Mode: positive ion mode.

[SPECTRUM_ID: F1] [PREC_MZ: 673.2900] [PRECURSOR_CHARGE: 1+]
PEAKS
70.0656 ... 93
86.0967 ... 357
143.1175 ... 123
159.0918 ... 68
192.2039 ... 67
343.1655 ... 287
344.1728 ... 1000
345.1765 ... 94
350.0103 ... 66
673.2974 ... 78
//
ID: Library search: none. No confident formula. Fragments with one fitting formula: 159.0918 C10H11N2+, 86.0967 C5H12N+, 70.0656 C4H8N+. Elutes at 2.8 min.

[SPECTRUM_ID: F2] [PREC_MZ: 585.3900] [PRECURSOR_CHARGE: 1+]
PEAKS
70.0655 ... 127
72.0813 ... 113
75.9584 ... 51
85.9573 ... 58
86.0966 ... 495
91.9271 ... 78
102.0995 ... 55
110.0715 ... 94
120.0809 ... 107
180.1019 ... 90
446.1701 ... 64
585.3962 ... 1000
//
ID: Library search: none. No confident formula. Fragments with one fitting formula: 120.0809 C8H10N+, 86.0966 C5H12N+, 72.0813 C4H10N+, 70.0655 C4H8N+. Elutes at 2.9 min.

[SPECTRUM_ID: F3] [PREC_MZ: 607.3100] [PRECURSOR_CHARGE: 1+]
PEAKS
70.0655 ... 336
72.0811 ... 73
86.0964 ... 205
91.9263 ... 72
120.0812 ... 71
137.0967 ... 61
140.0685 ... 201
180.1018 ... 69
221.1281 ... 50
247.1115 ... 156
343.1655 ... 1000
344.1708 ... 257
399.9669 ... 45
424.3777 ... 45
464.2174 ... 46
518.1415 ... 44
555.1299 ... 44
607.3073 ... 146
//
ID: Likely formula C33H42N4O7 ([M+H]+, ion C33H43N4O7+). This scan alone may not settle the call. Confidence 0.86. Elutes at 2.9 min.
Assigned peaks: m/z 607.3073 precursor | m/z 464.2174 C26H30N3O5+ loss of C7H13NO2 | m/z 343.1655 C19H23N2O4+ | m/z 247.1115 C18H15O+ | m/z 221.1281 C12H17N2O2+ | m/z 180.1018 C10H14NO2+ | m/z 140.0685 C5H8N4O+• | m/z 137.0967 C9H13O+ | m/z 120.0812 C8H10N+ | m/z 86.0964 C5H12N+ | m/z 72.0811 C4H10N+ | m/z 70.0655 C4H8N+

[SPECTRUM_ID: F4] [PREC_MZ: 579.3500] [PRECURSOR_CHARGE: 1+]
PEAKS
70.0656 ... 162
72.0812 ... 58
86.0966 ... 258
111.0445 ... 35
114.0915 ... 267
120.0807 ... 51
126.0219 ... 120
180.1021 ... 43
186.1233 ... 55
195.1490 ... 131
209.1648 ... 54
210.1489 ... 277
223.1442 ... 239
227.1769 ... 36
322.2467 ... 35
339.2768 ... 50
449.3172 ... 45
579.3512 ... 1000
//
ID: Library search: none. No confident formula. Fragments with one fitting formula: 120.0807 C8H10N+, 111.0445 C6H7O2+, 86.0966 C5H12N+, 72.0812 C4H10N+, 70.0656 C4H8N+. Elutes at 2.9 min.

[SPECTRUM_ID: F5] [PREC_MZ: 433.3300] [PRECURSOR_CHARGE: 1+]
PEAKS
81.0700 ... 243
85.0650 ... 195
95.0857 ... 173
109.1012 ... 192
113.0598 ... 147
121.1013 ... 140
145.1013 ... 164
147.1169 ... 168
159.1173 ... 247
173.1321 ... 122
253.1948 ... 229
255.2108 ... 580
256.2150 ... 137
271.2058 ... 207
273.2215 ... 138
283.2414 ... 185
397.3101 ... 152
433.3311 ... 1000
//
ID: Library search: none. No confident formula. Losses from the precursor: 2 H2O to 397.3101. Fragments with one fitting formula: 173.1321 C13H17+, 159.1173 C12H15+, 147.1169 C11H15+, 145.1013 C11H13+, 121.1013 C9H13+, 109.1012 C8H13+, 95.0857 C7H11+, 81.0700 C6H9+. Elutes at 2.9 min.

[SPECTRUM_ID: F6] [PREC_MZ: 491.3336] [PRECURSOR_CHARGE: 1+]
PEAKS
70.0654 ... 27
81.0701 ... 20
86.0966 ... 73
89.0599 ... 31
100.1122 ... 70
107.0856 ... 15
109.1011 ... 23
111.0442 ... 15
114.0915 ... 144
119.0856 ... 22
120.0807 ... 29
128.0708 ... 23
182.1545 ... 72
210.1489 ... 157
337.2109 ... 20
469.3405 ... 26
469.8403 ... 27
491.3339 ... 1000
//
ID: Tentative composition C28H47N2O3S+. This scan alone may not settle the call. Confidence 0.65. Elutes at 2.9 min.
Structure candidates for C28H46N2O3S [M+H]+, most likely first: 0.30 CC1=C2CC3C(CCC4CC(NS(C)(=O)=O)CCC43C)C2CCC12OC1CC(C)CNC1C2C | 0.70 not listed
Assigned peaks: m/z 491.3339 precursor | m/z 210.1489 C12H20NO2+ | m/z 182.1545 C11H20NO+ | m/z 128.0708 C6H10NO2+ | m/z 120.0807 C8H10N+ | m/z 119.0856 C9H11+ | m/z 114.0915 C6H12NO+ | m/z 111.0442 C6H7O2+ | m/z 109.1011 C8H13+ | m/z 107.0856 C8H11+ | m/z 100.1122 C6H14N+ | m/z 86.0966 C5H12N+ | m/z 81.0701 C6H9+ | m/z 70.0654 C4H8N+

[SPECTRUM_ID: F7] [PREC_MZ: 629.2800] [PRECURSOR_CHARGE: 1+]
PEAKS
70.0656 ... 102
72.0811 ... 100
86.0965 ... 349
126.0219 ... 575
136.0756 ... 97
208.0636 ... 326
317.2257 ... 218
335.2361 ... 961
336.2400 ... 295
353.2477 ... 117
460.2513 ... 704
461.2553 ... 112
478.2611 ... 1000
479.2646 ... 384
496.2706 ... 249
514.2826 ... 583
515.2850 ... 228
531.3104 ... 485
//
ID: Tentative composition C26H49N2O11S2+. Confidence 0.62. Elutes at 3.0 min.
Assigned peaks: m/z 531.3104 C26H47N2O7S+ loss of H2O4S | m/z 460.2513 C22H38NO9+ loss of C4H11NO2S2 | m/z 208.0636 C7H14NO4S+ | m/z 136.0756 C8H10NO+ | m/z 126.0219 C2H8NO3S+ | m/z 86.0965 C5H12N+ | m/z 72.0811 C4H10N+ | m/z 70.0656 C4H8N+

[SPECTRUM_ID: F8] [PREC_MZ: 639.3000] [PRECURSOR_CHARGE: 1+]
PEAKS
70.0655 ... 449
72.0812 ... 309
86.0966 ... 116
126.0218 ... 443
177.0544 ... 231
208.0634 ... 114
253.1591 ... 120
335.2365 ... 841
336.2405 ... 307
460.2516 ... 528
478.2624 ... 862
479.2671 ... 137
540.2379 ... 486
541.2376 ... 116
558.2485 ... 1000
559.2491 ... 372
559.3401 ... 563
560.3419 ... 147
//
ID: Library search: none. No confident formula. Fragments with one fitting formula: 86.0966 C5H12N+, 72.0812 C4H10N+, 70.0655 C4H8N+. Elutes at 3.0 min.

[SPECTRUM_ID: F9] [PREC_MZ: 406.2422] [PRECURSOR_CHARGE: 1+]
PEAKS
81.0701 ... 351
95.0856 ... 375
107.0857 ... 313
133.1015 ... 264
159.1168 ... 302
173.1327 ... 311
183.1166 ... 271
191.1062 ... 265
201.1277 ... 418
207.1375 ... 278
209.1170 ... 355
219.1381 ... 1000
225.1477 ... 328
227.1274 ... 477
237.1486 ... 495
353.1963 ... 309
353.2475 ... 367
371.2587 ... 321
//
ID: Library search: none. Ranked ion formulas (unconfirmed): C19H36NO8+ 0.37. Fragments with one fitting formula: 173.1327 C13H17+, 159.1168 C12H15+, 133.1015 C10H13+, 107.0857 C8H11+, 95.0856 C7H11+, 81.0701 C6H9+. Elutes at 3.0 min.

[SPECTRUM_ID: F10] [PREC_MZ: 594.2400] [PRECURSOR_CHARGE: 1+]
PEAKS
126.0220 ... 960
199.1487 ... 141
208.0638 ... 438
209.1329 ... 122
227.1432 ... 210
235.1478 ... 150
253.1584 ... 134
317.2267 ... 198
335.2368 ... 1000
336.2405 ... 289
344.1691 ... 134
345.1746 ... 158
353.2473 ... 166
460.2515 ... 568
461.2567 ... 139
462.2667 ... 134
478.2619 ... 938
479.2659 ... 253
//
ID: Likely formula C26H43NO10S2 ([M+H]+, ion C26H44NO10S2+). Likely class: Steroids and steroid derivatives. Confidence 0.76. Elutes at 3.2 min.
Structure candidates for C26H43NO10S2 [M+H]+, most likely first: 0.14 CC(CCC(=O)NCCS(=O)(=O)O)C1CCC2C3C(=O)CC4CC(OS(=O)(=O)O)CCC4(C)C3CC(O)C12C (in silico) | 0.86 not listed
Assigned peaks: m/z 478.2619 C22H40NO10+ loss of C4H4S2 | m/z 460.2515 C22H38NO9+ loss of C4H6OS2 | m/z 353.2473 C24H33O2+ | m/z 335.2368 C24H31O+ | m/z 317.2267 C24H29+ | m/z 253.1584 C18H21O+ | m/z 235.1478 C18H19+ | m/z 227.1432 C16H19O+ | m/z 209.1329 C16H17+ | m/z 208.0638 C7H14NO4S+ | m/z 199.1487 C15H19+ | m/z 126.0220 C2H8NO3S+

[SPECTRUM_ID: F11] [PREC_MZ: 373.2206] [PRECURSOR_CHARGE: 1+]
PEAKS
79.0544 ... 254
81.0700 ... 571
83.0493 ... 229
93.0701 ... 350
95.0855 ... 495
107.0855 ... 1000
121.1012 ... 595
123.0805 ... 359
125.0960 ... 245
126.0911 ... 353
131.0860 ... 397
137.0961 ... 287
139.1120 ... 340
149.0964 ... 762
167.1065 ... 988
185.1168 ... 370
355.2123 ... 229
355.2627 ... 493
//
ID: Likely formula C19H32O7 ([M+H]+, ion C19H33O7+). Confidence 0.88. Elutes at 3.2 min.
Assigned peaks: m/z 355.2123 C19H31O6+ loss of H2O | m/z 185.1168 C10H17O3+ loss of C9H16O4 | m/z 167.1065 C10H15O2+ | m/z 149.0964 C10H13O+ | m/z 139.1120 C9H15O+ | m/z 137.0961 C9H13O+ | m/z 131.0860 C10H11+ | m/z 125.0960 C8H13O+ | m/z 123.0805 C8H11O+ | m/z 121.1012 C9H13+ | m/z 107.0855 C8H11+ | m/z 95.0855 C7H11+ | m/z 93.0701 C7H9+ | m/z 83.0493 C5H7O+ | m/z 81.0700 C6H9+ | m/z 79.0544 C6H7+

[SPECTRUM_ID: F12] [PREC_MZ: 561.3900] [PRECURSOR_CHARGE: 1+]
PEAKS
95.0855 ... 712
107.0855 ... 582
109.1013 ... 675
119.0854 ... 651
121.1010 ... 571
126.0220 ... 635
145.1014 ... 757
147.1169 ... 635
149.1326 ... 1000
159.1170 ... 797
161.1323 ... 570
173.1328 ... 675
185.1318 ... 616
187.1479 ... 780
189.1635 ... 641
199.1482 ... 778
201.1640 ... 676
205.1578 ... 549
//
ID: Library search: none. Ranked ion formulas (unconfirmed): C30H58O7P+ 0.32; C32H53N2O6+ 0.28. Fragments with one fitting formula: 173.1328 C13H17+, 161.1323 C12H17+, 159.1170 C12H15+, 149.1326 C11H17+, 147.1169 C11H15+, 145.1014 C11H13+, 121.1010 C9H13+, 119.0854 C9H11+, 109.1013 C8H13+, 107.0855 C8H11+, 95.0855 C7H11+. Elutes at 3.3 min.

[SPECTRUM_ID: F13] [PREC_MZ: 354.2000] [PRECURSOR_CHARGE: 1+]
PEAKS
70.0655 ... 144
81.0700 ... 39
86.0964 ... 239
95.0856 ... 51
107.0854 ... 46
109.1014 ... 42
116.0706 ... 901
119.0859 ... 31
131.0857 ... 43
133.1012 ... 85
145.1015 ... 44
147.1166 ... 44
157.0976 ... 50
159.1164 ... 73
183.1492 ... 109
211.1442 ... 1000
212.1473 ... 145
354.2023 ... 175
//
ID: Likely formula C17H27N3O5 ([M+H]+, ion C17H28N3O5+). Confidence 0.72. Elutes at 3.3 min.
Assigned peaks: m/z 354.2023 precursor | m/z 211.1442 C11H19N2O2+ loss of C6H9NO3 | m/z 183.1492 C10H19N2O+ loss of C7H9NO4 | m/z 159.1164 C12H15+ loss of C5H13N3O5 | m/z 157.0976 C7H13N2O2+ loss of C10H15NO3 | m/z 147.1166 C11H15+ | m/z 145.1015 C11H13+ | m/z 133.1012 C10H13+ | m/z 131.0857 C10H11+ | m/z 116.0706 C5H10NO2+ | m/z 109.1014 C8H13+ | m/z 107.0854 C8H11+ | m/z 95.0856 C7H11+ | m/z 86.0964 C5H12N+ | m/z 70.0655 C4H8N+

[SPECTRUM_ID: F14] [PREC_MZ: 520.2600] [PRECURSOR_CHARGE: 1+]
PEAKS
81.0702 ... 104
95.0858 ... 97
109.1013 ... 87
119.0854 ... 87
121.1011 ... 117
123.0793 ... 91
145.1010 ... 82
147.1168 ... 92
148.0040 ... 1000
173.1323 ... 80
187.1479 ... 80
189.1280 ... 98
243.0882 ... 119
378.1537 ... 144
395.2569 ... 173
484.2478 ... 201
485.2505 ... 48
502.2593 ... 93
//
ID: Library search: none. No confident formula. Fragments with one fitting formula: 173.1323 C13H17+, 147.1168 C11H15+, 145.1010 C11H13+, 121.1011 C9H13+, 119.0854 C9H11+, 109.1013 C8H13+, 95.0858 C7H11+, 81.0702 C6H9+. Elutes at 3.3 min.

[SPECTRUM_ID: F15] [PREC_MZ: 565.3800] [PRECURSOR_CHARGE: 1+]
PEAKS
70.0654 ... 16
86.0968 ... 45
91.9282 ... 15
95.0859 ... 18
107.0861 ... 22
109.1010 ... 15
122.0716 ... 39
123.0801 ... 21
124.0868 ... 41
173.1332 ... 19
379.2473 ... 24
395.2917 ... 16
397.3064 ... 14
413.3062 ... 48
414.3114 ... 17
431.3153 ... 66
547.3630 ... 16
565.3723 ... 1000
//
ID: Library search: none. No confident formula. Fragments with one fitting formula: 173.1332 C13H17+, 109.1010 C8H13+, 107.0861 C8H11+, 95.0859 C7H11+, 86.0968 C5H12N+, 70.0654 C4H8N+. Elutes at 3.4 min.

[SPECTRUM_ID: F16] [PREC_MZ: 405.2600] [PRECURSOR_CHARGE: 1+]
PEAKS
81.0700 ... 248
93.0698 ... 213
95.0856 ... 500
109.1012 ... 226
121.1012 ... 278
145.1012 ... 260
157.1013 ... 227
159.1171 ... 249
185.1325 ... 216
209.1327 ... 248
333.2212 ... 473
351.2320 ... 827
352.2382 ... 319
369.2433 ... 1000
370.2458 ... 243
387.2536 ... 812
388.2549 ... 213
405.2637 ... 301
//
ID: Likely formula C24H36O5 ([M+H]+, ion C24H37O5+). Likely class: Steroids and steroid derivatives. Confidence 0.85. Elutes at 3.5 min.
Assigned peaks: m/z 405.2637 precursor | m/z 387.2536 C24H35O4+ loss of H2O | m/z 369.2433 C24H33O3+ loss of 2 H2O | m/z 351.2320 C24H31O2+ loss of 3 H2O | m/z 333.2212 C24H29O+ loss of H8O4 | m/z 209.1327 C16H17+ loss of C8H20O5 | m/z 185.1325 C14H17+ | m/z 159.1171 C12H15+ | m/z 157.1013 C12H13+ | m/z 145.1012 C11H13+ | m/z 121.1012 C9H13+ | m/z 109.1012 C8H13+ | m/z 95.0856 C7H11+ | m/z 93.0698 C7H9+ | m/z 81.0700 C6H9+

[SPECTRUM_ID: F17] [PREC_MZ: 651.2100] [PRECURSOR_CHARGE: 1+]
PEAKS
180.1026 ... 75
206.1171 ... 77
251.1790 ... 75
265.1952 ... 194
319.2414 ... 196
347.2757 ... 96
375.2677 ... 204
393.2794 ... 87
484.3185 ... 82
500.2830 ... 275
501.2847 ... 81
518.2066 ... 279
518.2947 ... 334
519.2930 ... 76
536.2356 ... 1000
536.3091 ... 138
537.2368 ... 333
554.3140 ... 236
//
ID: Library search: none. No confident formula. Elutes at 3.5 min.

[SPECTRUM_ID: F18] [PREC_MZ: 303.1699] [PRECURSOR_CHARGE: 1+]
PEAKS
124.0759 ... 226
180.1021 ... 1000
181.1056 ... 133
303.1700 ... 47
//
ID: Tentative composition C17H23N2O3+. Confidence 0.53. Elutes at 3.6 min.
Assigned peaks: m/z 303.1700 precursor | m/z 180.1021 C10H14NO2+ loss of C7H9NO | m/z 124.0759 C7H10NO+ loss of C10H13NO2

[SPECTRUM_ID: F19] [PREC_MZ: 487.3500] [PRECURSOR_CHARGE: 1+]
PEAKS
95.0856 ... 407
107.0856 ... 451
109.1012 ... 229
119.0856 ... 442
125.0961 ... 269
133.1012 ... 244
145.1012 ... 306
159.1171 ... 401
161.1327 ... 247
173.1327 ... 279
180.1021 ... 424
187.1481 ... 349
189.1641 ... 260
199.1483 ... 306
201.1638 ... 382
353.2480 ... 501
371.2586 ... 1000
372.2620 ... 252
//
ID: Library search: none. No confident formula. Fragments with one fitting formula: 173.1327 C13H17+, 161.1327 C12H17+, 159.1171 C12H15+, 145.1012 C11H13+, 133.1012 C10H13+, 119.0856 C9H11+, 109.1012 C8H13+, 107.0856 C8H11+, 95.0856 C7H11+. Elutes at 3.6 min.

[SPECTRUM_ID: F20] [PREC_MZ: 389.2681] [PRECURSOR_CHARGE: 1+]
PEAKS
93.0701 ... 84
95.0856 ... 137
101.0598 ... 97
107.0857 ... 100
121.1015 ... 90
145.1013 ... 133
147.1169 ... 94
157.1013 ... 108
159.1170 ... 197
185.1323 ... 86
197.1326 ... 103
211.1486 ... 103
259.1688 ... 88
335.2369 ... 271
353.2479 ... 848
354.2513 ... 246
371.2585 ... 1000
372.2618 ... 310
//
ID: [M+H-2H2O]+ of C24H40O6; a weak lead is 2b-Hydroxycholate, CC(CCC(=O)O)C1CCC2C3C(O)CC4CC(O)C(O)CC4(C)C3CC(O)C12C or something close to it. Likely class: Steroids and steroid derivatives. Confidence 0.59. Elutes at 3.7 min.
Assigned peaks: m/z 371.2585 C24H35O3+ loss of H2O | m/z 353.2479 C24H33O2+ loss of 2 H2O | m/z 335.2369 C24H31O+ loss of 3 H2O | m/z 259.1688 C17H23O2+ loss of C7H14O2 | m/z 211.1486 C16H19+ loss of C8H18O4 | m/z 197.1326 C15H17+ loss of C9H20O4 | m/z 185.1323 C14H17+ | m/z 159.1170 C12H15+ | m/z 157.1013 C12H13+ | m/z 147.1169 C11H15+ | m/z 145.1013 C11H13+ | m/z 121.1015 C9H13+ | m/z 107.0857 C8H11+ | m/z 101.0598 C5H9O2+ | m/z 95.0856 C7H11+ | m/z 93.0701 C7H9+

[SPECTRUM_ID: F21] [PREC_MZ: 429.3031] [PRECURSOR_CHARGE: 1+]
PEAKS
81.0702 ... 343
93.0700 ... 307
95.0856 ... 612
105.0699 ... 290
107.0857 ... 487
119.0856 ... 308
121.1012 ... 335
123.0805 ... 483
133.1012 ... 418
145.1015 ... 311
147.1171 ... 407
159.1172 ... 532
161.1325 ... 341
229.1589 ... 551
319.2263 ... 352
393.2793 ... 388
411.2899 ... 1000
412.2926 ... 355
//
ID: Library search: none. No confident formula. Fragments with one fitting formula: 161.1325 C12H17+, 159.1172 C12H15+, 147.1171 C11H15+, 145.1015 C11H13+, 133.1012 C10H13+, 121.1012 C9H13+, 119.0856 C9H11+, 107.0857 C8H11+, 105.0699 C8H9+, 95.0856 C7H11+, 93.0700 C7H9+, 81.0702 C6H9+. Elutes at 3.7 min.

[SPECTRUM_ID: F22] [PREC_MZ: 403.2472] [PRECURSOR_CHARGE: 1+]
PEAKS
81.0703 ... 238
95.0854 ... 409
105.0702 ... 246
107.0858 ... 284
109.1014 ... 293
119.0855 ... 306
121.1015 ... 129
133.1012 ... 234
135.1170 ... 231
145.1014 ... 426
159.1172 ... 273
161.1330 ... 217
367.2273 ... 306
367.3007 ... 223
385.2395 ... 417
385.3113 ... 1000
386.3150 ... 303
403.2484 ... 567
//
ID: Likely formula C24H34O5 ([M+H]+, ion C24H35O5+). Confidence 0.73. Elutes at 3.7 min.
Structure candidates for C24H34O5 [M+H]+, most likely first: 0.06 Bufogenin B, CC12CCC(O)CC1CCC1C2CCC2(C)C(c3ccc(=O)oc3)C(O)CC12O | 0.04 Telocinobufagin, CC12CCC(O)CC1(O)CCC1C2CCC2(C)C(c3ccc(=O)oc3)CCC12O | 0.90 not listed
Assigned peaks: m/z 403.2484 precursor | m/z 385.2395 C24H33O4+ loss of H2O | m/z 367.2273 C24H31O3+ loss of 2 H2O | m/z 161.1330 C12H17+ | m/z 159.1172 C12H15+ | m/z 145.1014 C11H13+ | m/z 135.1170 C10H15+ | m/z 133.1012 C10H13+ | m/z 121.1015 C9H13+ | m/z 119.0855 C9H11+ | m/z 109.1014 C8H13+ | m/z 107.0858 C8H11+ | m/z 105.0702 C8H9+ | m/z 95.0854 C7H11+ | m/z 81.0703 C6H9+

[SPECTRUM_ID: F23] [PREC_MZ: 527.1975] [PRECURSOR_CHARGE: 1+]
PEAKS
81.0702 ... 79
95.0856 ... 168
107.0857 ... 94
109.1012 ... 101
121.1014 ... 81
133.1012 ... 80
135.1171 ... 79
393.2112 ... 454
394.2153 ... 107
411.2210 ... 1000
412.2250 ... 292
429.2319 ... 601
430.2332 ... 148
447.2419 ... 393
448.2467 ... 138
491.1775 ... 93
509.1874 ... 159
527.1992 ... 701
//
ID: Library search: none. Ranked ion formulas (unconfirmed): C31H31N2O4S+ 0.09. Losses from the precursor: H2O to 509.1874, SO3 to 447.2419. Fragments with one fitting formula: 135.1171 C10H15+, 133.1012 C10H13+, 121.1014 C9H13+, 109.1012 C8H13+, 107.0857 C8H11+, 95.0856 C7H11+, 81.0702 C6H9+. Elutes at 3.8 min.

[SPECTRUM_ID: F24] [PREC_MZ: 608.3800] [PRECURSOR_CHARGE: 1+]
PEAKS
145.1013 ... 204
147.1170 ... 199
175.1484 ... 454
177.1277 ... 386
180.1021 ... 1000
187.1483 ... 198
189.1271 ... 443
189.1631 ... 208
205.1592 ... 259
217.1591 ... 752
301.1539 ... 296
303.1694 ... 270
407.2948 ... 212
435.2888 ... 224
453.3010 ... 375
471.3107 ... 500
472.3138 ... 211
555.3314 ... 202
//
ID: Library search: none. No confident formula. Fragments with one fitting formula: 147.1170 C11H15+, 145.1013 C11H13+. Elutes at 3.8 min.

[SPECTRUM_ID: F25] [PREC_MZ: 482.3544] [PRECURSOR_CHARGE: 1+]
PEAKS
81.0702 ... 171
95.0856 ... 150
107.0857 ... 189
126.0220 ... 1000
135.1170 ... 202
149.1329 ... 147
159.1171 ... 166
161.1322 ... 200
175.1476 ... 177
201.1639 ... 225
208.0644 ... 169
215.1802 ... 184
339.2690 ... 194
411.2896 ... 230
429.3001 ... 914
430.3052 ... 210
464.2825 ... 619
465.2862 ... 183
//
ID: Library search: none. No confident formula. Fragments with one fitting formula: 161.1322 C12H17+, 159.1171 C12H15+, 149.1329 C11H17+, 135.1170 C10H15+, 107.0857 C8H11+, 95.0856 C7H11+, 81.0702 C6H9+. Elutes at 3.8 min.

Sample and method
Species: Mus musculus
MS platform: Q Exactive
Preparation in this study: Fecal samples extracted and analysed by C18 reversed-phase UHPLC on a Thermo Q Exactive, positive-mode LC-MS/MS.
Sample: time: day 4 of sleep disruption; material: feces; latitude and longitude as deposited: 42.06 N, 87.67 W; method: C18 RP UHPLC, Q Exactive, positive mode; medium: high-fat diet; treatment: sleep disruption; strain: C57BL/6N
Study: ONR MouseStudy
Tags: Sleep Disruption
MassIVE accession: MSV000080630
